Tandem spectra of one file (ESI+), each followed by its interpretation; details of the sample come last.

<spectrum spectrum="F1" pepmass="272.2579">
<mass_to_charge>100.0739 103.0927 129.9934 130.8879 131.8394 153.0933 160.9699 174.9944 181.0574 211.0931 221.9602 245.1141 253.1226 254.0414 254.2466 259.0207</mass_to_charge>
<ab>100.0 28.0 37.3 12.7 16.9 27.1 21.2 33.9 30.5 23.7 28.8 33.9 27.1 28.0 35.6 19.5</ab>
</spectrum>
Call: The ion is C16H34NO2+. This scan alone may not settle the call. Some main peaks are unassigned, so the spectrum may be mixed. Observed at 4.0 min.

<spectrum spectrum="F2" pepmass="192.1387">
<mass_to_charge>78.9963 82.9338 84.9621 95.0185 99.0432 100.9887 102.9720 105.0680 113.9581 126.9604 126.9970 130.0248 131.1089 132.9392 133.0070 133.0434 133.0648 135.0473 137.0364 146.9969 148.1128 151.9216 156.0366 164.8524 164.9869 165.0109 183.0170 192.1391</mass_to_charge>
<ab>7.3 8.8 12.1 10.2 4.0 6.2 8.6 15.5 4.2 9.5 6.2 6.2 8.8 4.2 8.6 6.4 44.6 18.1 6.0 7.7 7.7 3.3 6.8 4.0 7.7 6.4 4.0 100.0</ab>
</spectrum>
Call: Likely formula C12H17NO ([M+H]+, ion C12H18NO+). Observed at 2.6 min.

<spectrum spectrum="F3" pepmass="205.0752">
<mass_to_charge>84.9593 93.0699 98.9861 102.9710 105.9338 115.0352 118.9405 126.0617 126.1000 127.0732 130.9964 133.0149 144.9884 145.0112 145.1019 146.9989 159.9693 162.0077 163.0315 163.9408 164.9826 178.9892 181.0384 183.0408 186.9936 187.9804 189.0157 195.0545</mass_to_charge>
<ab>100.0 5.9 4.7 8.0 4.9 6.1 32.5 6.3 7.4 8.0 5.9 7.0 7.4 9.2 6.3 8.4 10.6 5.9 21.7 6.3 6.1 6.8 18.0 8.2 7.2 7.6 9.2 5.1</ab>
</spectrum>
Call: Reads as inorganic or metal-containing ion. This scan alone may not settle the call. Estimated probability 0.76. Observed at 1.7 min.

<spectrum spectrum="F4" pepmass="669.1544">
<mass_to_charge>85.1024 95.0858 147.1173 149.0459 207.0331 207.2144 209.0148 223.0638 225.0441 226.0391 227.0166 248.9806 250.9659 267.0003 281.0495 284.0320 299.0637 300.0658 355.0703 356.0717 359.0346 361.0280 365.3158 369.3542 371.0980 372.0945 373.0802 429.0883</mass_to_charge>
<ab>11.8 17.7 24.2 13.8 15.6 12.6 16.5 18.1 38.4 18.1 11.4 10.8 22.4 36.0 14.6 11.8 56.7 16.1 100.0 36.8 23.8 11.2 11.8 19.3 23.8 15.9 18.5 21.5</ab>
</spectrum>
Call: Fragments with one fitting formula: 147.1173 C11H15+, 95.0858 C7H11+, 85.1024 C6H13+. Observed at 9.3 min.

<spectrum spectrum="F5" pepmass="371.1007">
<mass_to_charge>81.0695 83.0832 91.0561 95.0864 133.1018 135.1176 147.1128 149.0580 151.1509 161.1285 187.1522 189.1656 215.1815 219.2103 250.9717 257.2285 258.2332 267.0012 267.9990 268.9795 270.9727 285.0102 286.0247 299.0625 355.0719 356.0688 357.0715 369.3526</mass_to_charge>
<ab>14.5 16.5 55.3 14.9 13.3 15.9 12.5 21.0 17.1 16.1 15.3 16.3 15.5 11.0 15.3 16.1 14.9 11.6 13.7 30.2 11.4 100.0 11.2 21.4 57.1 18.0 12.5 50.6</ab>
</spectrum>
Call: Fragments with one fitting formula: 135.1176 C10H15+, 133.1018 C10H13+, 95.0864 C7H11+, 81.0695 C6H9+. Observed at 9.8 min.

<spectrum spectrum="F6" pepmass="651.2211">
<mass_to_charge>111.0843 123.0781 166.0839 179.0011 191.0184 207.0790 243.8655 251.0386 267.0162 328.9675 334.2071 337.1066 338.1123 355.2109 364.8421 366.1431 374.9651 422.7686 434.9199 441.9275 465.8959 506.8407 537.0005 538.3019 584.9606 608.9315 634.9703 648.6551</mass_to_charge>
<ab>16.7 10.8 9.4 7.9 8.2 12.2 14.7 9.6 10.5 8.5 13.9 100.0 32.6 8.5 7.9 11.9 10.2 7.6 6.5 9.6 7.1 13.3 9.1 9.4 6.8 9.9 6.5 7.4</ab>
<ann>"" "C6H12NaO+" "" "" "C6H7O7+" "C13H12NaO+" "" "" "" "" "" "" "" "" "" "C20H23NaO5+•" "" "" "" "" "" "" "" "" "" "" "" ""</ann>
</spectrum>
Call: [2M+Na]+ of C18H18O5; best candidate, uncertain: Diethylene glycol dibenzoate, O=C(OCCOCCOC(=O)c1ccccc1)c1ccccc1. This ion alone may not settle the call. Estimated probability 0.65. Observed at 5.6 min.

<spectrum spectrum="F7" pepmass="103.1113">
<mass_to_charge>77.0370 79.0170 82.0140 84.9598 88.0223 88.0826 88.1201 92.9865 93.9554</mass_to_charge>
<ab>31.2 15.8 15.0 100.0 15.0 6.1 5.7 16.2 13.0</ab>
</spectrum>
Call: The ion is C6H15O+. This scan alone may not settle the call. Some main peaks are unassigned, so the spectrum may be mixed. Observed at 0.8 min.

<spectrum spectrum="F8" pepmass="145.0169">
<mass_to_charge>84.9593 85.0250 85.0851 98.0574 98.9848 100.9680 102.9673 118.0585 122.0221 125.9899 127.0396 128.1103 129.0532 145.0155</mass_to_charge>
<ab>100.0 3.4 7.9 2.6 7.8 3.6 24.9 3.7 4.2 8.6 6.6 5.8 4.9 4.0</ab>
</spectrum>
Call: Reads as inorganic or metal-containing ion. Estimated probability 0.80. Observed at 2.0 min.

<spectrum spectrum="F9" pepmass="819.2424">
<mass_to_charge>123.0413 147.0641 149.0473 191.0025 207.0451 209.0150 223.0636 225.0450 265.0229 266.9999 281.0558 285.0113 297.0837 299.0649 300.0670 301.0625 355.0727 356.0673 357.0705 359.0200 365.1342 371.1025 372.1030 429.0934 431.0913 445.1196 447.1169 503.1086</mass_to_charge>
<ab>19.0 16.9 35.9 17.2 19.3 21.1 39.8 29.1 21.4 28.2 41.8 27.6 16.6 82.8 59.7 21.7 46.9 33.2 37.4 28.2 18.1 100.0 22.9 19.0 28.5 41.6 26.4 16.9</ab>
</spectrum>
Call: Reads as siloxane background ion. This scan alone may not settle the call. Estimated probability 0.93. Observed at 9.0 min.

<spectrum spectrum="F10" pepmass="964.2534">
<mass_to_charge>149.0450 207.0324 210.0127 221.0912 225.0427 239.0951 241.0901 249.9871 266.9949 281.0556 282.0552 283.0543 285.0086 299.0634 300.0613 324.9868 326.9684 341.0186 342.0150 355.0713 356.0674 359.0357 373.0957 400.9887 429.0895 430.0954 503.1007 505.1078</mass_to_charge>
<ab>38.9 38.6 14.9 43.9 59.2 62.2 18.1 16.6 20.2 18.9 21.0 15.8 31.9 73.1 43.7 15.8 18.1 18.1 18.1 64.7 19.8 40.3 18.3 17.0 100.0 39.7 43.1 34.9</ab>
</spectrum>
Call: Reads as siloxane background ion. Estimated probability 0.95. Observed at 9.5 min.

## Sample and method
Mass spectrometer: maXis
Run type: blank
Title: CMI - UVA Fecal Metabolomics 10.11.2018
